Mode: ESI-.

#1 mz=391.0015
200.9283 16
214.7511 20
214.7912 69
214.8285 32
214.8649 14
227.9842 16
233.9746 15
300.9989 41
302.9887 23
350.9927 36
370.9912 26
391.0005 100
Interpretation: Likely inorganic or metal-containing ion. RT 7.6 min. Energy setting: 40.

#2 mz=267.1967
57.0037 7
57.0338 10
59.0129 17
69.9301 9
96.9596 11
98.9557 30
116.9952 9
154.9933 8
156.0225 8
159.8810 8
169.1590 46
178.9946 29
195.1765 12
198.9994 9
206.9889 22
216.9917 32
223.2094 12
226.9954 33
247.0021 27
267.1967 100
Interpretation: Not annotated. RT 7.8 min. Energy setting: 40.

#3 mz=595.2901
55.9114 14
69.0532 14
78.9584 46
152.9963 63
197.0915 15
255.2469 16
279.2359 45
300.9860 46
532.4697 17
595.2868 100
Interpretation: Ion formula probably C27H48O12P-. RT 7.6 min. Energy setting: 40.

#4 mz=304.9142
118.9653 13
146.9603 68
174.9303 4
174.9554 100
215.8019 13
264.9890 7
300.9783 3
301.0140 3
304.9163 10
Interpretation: Likely inorganic or metal-containing ion. RT 7.7 min. Energy setting: 40.

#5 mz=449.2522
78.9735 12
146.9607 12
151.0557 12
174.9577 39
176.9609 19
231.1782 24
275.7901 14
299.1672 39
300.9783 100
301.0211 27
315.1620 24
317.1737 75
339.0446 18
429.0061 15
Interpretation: Ion formula probably C23H38NaO7-. This ion alone may not settle the call. Much of the strong signal is not assigned to this ion. The spectrum may be mixed. RT 7.8 min. Energy setting: 40.

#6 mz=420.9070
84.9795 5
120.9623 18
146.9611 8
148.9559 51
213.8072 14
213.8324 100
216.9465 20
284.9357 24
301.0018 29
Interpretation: Likely inorganic or metal-containing ion. The spectrum may be mixed. RT 7.7 min. Energy setting: 40.

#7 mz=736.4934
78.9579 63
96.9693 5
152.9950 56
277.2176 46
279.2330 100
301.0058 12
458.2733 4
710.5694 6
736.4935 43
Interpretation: Ion formula probably C41H71NO8P-. A better scan would help confirm this. RT 7.5 min. Energy setting: 40.

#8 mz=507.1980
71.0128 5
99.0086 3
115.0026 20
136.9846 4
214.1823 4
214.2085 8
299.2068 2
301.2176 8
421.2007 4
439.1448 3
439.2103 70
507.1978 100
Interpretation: Not annotated. RT 7.5 min. Energy setting: 40.

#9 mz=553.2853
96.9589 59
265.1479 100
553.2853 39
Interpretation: Ranked ion formulas (unconfirmed): C30H41N4O4S- (score 0.24, explains 94%). RT 7.9 min. Energy setting: 40.

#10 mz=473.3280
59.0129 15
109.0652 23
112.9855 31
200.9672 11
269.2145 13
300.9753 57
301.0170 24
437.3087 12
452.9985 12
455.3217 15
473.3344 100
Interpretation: Unknown. RT 7.7 min. Energy setting: 40.

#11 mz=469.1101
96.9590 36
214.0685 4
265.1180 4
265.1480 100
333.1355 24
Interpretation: Ranked ion formulas (unconfirmed): C20H25N2O7S2- (score 0.09, explains 90%). RT 7.9 min. Energy setting: 40.

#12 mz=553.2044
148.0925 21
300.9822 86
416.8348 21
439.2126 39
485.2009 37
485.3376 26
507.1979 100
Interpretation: Ranked ion formulas (unconfirmed): C26H37N2O7S2- (score 0.08, explains 69%). RT 7.5 min. Energy setting: 40.

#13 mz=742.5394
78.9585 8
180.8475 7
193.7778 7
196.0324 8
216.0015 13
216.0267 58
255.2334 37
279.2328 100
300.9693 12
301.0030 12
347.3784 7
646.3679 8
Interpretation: Ion formula probably C41H77NO8P-. RT 7.8 min. Energy setting: 40.

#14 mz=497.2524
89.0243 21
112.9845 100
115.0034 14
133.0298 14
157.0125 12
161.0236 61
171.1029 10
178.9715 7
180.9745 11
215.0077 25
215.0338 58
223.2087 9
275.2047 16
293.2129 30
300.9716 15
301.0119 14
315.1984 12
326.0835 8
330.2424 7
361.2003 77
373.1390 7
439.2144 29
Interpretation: No confident match or formula. The spectrum may be mixed. RT 7.5 min. Energy setting: 40.

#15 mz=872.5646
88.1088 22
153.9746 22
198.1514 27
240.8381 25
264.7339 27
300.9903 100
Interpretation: Ion formula probably C46H83NO12P-. This ion alone may not settle the call. RT 7.8 min. Energy setting: 40.

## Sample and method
Sample origin: Triticum aestivum
Mass spectrometer: Thermo Q Exactive HF-X Orbitrap
Extract: 80% methanol
Strain: Zhoumai 22
Method: negative polarity, C18
Material: grain
Run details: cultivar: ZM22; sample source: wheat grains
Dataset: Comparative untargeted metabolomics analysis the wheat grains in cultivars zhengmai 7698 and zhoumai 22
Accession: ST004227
